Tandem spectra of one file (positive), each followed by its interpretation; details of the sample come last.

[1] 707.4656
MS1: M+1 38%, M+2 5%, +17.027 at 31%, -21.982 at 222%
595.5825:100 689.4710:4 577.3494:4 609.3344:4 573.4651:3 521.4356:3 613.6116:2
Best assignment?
Best ion formula, uncertain: C38H69NaO8P+. This ion alone may not settle the call. Much of the strong signal is not assigned to this ion. Retention time: 2713 s. Energy setting: 35.

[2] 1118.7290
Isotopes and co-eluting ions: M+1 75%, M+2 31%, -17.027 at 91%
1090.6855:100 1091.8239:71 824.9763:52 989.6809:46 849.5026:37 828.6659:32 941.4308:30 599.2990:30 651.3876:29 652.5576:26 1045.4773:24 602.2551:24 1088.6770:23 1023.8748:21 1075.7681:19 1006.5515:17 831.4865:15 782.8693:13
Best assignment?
Best ion formula, uncertain: C60H96N9O11+. This ion alone may not settle the call. Much of the strong signal is not assigned to this ion. Retention time: 2710 s. Energy setting: 35.

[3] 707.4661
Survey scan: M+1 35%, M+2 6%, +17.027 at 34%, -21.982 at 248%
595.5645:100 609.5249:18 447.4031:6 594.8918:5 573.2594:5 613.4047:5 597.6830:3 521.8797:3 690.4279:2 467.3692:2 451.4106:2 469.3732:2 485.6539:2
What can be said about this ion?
Best ion formula, uncertain: C38H69NaO8P+. This ion alone may not settle the call. Much of the strong signal is not assigned to this ion. Retention time: 2711 s. Energy setting: 35.

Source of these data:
Study organism: Brassica oleracea var. capitata
Mass spectrometer: LTQ-FT (Thermo Fisher Scientific)
Sample metadata: organism: Brassica oleracea var. capitata; cultivar: K7-705; tissue: leaf
Data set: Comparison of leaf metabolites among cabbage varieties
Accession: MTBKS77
